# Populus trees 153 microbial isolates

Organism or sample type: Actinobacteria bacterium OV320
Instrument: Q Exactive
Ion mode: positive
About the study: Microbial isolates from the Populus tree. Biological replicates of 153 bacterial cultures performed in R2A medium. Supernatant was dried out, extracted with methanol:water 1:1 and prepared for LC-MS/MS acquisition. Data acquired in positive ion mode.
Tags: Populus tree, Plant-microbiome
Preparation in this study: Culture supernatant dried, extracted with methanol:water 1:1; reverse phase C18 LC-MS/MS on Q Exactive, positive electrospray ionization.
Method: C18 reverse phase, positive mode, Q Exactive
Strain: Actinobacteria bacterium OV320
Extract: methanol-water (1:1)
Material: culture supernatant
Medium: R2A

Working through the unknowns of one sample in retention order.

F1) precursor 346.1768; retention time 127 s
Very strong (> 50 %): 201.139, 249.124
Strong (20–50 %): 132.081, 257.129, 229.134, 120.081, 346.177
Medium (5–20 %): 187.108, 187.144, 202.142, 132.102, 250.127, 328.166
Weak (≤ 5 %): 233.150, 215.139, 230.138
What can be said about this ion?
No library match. Candidate ion formulas, none certain: C18H24N3O4+ (score 0.88, explains 85%). Top candidate: [M+H]+ of C18H23N3O4. If C18H24N3O4+: peaks explained: 328.166 C18H22N3O3+, 257.129 C15H17N2O2+, 249.124 C13H17N2O3+, 229.134 C14H17N2O+, 215.139 C10H19N2O3+, 201.139 C13H17N2+, 187.144 C9H19N2O2+, 187.108 C8H15N2O3+, 132.102 C6H14NO2+, 132.081 C9H10N+, 120.081 C8H10N+.

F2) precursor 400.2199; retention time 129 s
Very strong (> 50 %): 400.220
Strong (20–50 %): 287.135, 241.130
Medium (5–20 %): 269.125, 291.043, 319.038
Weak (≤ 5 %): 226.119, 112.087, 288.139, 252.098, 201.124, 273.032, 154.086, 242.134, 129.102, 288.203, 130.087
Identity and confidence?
Tentative composition C17H30N5O6+. Another ion of the same compound would help confirm this. Confidence 0.82.
Assigned peaks: 400.220: precursor | 288.203: C12H26N5O3+ | 287.135: C11H19N4O5+ | 269.125: C11H17N4O4+ | 252.098: C11H14N3O4+ | 241.130: C10H17N4O3+ | 226.119: C10H16N3O3+ | 201.124: C9H17N2O3+ | 154.086: C8H12NO2+ | 130.087: C6H12NO2+ | 129.102: C6H13N2O+ | 112.087: C5H10N3+

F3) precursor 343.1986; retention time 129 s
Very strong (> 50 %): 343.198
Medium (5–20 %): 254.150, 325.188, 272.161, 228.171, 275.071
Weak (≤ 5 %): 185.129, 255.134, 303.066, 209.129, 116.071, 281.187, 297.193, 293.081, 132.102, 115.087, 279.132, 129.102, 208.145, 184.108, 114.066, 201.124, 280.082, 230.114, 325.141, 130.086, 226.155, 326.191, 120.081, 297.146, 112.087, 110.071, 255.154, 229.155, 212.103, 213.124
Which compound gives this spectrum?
Tentative composition C15H27N4O5+. Confidence 0.81.
Assigned peaks: 343.198: precursor | 325.188: C15H25N4O4+ (H2O lost) | 297.193: C14H25N4O3+ (CH2O2 lost) | 297.146: C14H21N2O5+ (CH6N2 lost) | 272.161: C12H22N3O4+ (C3H5NO lost) | 255.134: C12H19N2O4+ (C3H8N2O lost) | 254.150: C12H20N3O3+ (C3H7NO2 lost) | 230.114: C9H16N3O4+ | 229.155: C11H21N2O3+ | 228.171: C11H22N3O2+ | 226.155: C11H20N3O2+ | 213.124: C10H17N2O3+ | 212.103: C9H14N3O3+ | 209.129: C11H17N2O2+ | 208.145: C11H18N3O+ | 201.124: C9H17N2O3+ | 185.129: C9H17N2O2+ | 184.108: C8H14N3O2+ | 132.102: C6H14NO2+ | 130.086: C6H12NO2+ | 129.102: C6H13N2O+ | 120.081: C8H10N+ | 116.071: C5H10NO2+ | 115.087: C5H11N2O+ | 114.066: C4H8N3O+ | 112.087: C5H10N3+ | 110.071: C5H8N3+

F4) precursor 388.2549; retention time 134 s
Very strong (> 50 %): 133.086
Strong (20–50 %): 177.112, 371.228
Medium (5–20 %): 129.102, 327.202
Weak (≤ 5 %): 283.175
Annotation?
Likely Octaethylene glycol, OCCOCCOCCOCCOCCOCCOCCOCCO (C16H34O9, [M+NH4]+). Confidence 0.90.
Assigned peaks: 371.228: C16H35O9+ (NH3 lost) | 327.202: C14H31O8+ from *OCCOCCOCCOCCOCCOCCOCCO | 283.175: C12H27O7+ from *OCCOCCOCCOCCOCCOCCO | 177.112: C8H17O4+ from *CCOCCOCCOCCO | 133.086: C6H13O3+ from *CCOCCOCCO
Ranked candidates for C16H34O9 [M+NH4]+: 90% Octaethylene glycol, OCCOCCOCCOCCOCCOCCOCCOCCO | 10% none of these

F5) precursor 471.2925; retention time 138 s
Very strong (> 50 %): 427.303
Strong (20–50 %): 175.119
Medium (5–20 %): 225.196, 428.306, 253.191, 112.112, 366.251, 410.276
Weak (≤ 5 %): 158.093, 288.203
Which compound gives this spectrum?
Tentative composition C20H43N2O10+. Another ion of the same compound would help confirm this. Confidence 0.66.
Assigned peaks: 427.303: C19H43N2O8+ (CO2 lost) | 410.276: C19H40NO8+ (CH3NO2 lost) | 366.251: C17H36NO7+ | 253.191: C14H25N2O2+ | 225.196: C13H25N2O+ | 112.112: C7H14N+

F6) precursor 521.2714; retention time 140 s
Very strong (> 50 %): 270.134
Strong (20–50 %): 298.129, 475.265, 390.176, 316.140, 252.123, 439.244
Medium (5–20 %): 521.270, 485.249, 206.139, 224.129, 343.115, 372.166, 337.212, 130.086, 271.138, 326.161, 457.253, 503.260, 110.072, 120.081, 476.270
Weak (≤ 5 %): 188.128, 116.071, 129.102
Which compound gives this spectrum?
Likely formula C23H40N2O11 ([M+H]+, ion C23H41N2O11+). Confidence 0.83.
Assigned peaks: 521.270: precursor | 503.260: C23H39N2O10+ (H2O lost) | 485.249: C23H37N2O9+ (2 H2O lost) | 475.265: C22H39N2O9+ (CH2O2 lost) | 457.253: C22H37N2O8+ (CH2O2 + H2O lost) | 439.244: C22H35N2O7+ (CH6O4 lost) | 390.176: C17H28NO9+ | 372.166: C17H26NO8+ | 337.212: C18H29N2O4+ | 326.161: C16H24NO6+ | 316.140: C14H22NO7+ | 298.129: C14H20NO6+ | 270.134: C13H20NO5+ | 252.123: C13H18NO4+ | 224.129: C12H18NO3+ | 206.139: C9H20NO4+ | 188.128: C9H18NO3+ | 130.086: C6H12NO2+ | 129.102: C6H13N2O+ | 120.081: C8H10N+ | 116.071: C5H10NO2+

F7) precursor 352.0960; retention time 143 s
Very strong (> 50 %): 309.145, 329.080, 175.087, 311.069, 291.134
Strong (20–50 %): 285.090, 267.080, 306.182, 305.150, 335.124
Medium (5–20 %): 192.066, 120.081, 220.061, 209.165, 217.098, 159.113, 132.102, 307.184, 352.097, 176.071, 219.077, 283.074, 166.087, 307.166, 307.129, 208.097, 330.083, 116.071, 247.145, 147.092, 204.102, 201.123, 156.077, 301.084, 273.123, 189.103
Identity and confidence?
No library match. No formula scored well. Low-mass fragments fit 156.077 C6H10N3O2+, 147.092 C9H11N2+, 132.102 C6H14NO2+, 120.081 C8H10N+, 116.071 C5H10NO2+.

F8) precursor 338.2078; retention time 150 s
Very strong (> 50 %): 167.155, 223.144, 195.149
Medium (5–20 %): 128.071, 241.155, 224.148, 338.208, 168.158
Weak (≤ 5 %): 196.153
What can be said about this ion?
Likely formula C17H27N3O4 ([M+H]+, ion C17H28N3O4+). Confidence 0.89.
Assigned peaks: 338.208: precursor | 241.155: C12H21N2O3+ (C5H7NO lost) | 223.144: C12H19N2O2+ | 195.149: C11H19N2O+ | 167.155: C10H19N2+ | 128.071: C6H10NO2+

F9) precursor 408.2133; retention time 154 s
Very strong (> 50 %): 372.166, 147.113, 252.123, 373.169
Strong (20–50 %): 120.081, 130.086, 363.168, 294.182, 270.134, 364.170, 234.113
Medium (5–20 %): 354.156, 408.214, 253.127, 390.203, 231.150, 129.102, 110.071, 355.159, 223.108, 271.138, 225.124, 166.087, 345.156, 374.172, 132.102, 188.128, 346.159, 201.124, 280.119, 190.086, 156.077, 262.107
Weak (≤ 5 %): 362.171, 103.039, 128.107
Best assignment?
Likely formula C20H29N3O6 ([M+H]+, ion C20H30N3O6+). Confidence 0.90.
Assigned peaks: 408.214: precursor | 390.203: C20H28N3O5+ (H2O lost) | 363.168: C19H25NO6+• | 362.171: C18H24N3O5+ (C2H6O lost) | 294.182: C15H24N3O3+ | 280.119: C14H18NO5+ | 270.134: C13H20NO5+ | 262.107: C14H16NO4+ | 252.123: C13H18NO4+ | 234.113: C13H16NO3+ | 231.150: C14H19N2O+ | 225.124: C11H17N2O3+ | 223.108: C11H15N2O3+ | 201.124: C9H17N2O3+ | 190.086: C11H12NO2+ | 188.128: C9H18NO3+ | 166.087: C9H12NO2+ | 156.077: C6H10N3O2+ | 147.113: C6H15N2O2+ | 132.102: C6H14NO2+ | 130.086: C6H12NO2+ | 129.102: C6H13N2O+ | 128.107: C7H14NO+ | 120.081: C8H10N+ | 110.071: C5H8N3+ | 103.039: C4H7O3+

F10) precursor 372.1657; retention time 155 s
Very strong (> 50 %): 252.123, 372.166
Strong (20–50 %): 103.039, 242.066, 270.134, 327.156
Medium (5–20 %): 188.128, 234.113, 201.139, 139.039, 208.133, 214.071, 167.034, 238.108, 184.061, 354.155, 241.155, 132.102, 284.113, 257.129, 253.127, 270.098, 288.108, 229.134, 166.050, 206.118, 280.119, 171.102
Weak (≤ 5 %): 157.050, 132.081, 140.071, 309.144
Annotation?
Tentative composition C17H26NO8+. A better scan would help confirm this. Confidence 0.89.
Assigned peaks: 372.166: precursor | 354.155: C17H24NO7+ (H2O lost) | 288.108: C12H18NO7+ (C5H8O lost) | 284.113: C13H18NO6+ (C4H8O2 lost) | 280.119: C14H18NO5+ (C3H8O3 lost) | 270.134: C13H20NO5+ | 270.098: C12H16NO6+ | 252.123: C13H18NO4+ | 242.066: C10H12NO6+ | 238.108: C12H16NO4+ | 234.113: C13H16NO3+ | 214.071: C9H12NO5+ | 208.133: C12H18NO2+ | 206.118: C12H16NO2+ | 188.128: C9H18NO3+ | 184.061: C8H10NO4+ | 171.102: C9H15O3+ | 167.034: C8H7O4+ | 166.050: C8H8NO3+ | 157.050: C7H9O4+ | 140.071: C7H10NO2+ | 139.039: C7H7O3+ | 132.102: C6H14NO2+ | 132.081: C9H10N+ | 103.039: C4H7O3+

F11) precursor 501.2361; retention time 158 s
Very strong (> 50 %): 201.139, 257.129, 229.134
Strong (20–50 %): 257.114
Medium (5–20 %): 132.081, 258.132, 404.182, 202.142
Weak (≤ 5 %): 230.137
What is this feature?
Tentative composition C25H33N4O7+. Confidence 0.59.
Assigned peaks: 404.182: C20H26N3O6+ (C5H7NO lost) | 257.129: C15H17N2O2+ | 257.114: C11H17N2O5+ | 229.134: C14H17N2O+ | 201.139: C13H17N2+ | 132.081: C9H10N+

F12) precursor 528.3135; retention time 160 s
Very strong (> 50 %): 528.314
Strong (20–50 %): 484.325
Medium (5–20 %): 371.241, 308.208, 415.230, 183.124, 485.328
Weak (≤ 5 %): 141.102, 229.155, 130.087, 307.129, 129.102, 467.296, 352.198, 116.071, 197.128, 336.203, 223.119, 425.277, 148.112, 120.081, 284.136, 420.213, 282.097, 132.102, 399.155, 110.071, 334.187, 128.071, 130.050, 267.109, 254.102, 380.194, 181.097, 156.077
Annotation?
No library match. No formula scored well. Precursor loses CO2 to 484.325. Low-mass fragments fit 148.112 C10H14N+, 130.087 C6H12NO2+, 120.081 C8H10N+, 116.071 C5H10NO2+.

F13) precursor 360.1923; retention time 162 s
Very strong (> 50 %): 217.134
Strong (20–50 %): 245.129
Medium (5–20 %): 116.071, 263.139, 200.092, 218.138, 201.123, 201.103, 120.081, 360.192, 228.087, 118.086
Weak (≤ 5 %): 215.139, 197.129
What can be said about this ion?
Likely Pro-Phe-Pro, O=C(NC(Cc1ccccc1)C(=O)N1CCCC1C(=O)O)C1CCCN1 or a close isomer (C19H25N3O4, [M+H]+). Likely class: Polypeptides. Confidence 0.72.
Assigned peaks: 360.192: precursor | 263.139: C14H19N2O3+ (C5H7NO lost) | 245.129: C14H17N2O2+ | 217.134: C13H17N2O+ | 215.139: C10H19N2O3+ | 201.123: C9H17N2O3+ | 201.103: C12H13N2O+ | 200.092: C9H14NO4+ | 197.129: C10H17N2O2+ | 120.081: C8H10N+ | 118.086: C5H12NO2+ | 116.071: C5H10NO2+
Ranked candidates for C19H25N3O4 [M+H]+: 72% Pro-Phe-Pro, O=C(NC(Cc1ccccc1)C(=O)N1CCCC1C(=O)O)C1CCCN1 | 8% Phe-Pro-Pro, NC(Cc1ccccc1)C(=O)N1CCCC1C(=O)N1CCCC1C(=O)O | 20% none of these

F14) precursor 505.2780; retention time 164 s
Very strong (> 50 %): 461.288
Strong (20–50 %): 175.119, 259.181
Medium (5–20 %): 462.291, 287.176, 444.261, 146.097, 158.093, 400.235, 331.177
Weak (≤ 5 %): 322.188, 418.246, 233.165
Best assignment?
Likely formula C24H36N6O6 ([M+H]+, ion C24H37N6O6+). Confidence 0.88.
Assigned peaks: 461.288: C23H37N6O4+ (CO2 lost) | 444.261: C23H34N5O4+ (CH3NO2 lost) | 418.246: C21H32N5O4+ (C3H5NO2 lost) | 400.235: C21H30N5O3+ | 331.177: C17H23N4O3+ | 322.188: C15H24N5O3+ | 287.176: C17H23N2O2+ | 259.181: C16H23N2O+ | 233.165: C14H21N2O+ | 175.119: C6H15N4O2+ | 158.093: C6H12N3O2+ | 146.097: C10H12N+

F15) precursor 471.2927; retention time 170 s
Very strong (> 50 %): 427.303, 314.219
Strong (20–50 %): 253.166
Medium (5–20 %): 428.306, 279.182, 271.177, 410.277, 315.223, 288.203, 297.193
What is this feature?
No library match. No formula scored well. Precursor loses CO2 to 427.303.

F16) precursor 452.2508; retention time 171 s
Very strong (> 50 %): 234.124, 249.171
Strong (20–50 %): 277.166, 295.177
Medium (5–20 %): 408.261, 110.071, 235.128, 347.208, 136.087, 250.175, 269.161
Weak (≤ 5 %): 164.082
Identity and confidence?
Tentative composition C21H34N5O6+. Confidence 0.60.
Assigned peaks: 408.261: C20H34N5O4+ (CO2 lost) | 347.208: C18H27N4O3+ | 295.177: C14H23N4O3+ | 269.161: C12H21N4O3+ | 249.171: C13H21N4O+ | 234.124: C12H16N3O2+ | 164.082: C8H10N3O+ | 136.087: C7H10N3+ | 110.071: C5H8N3+
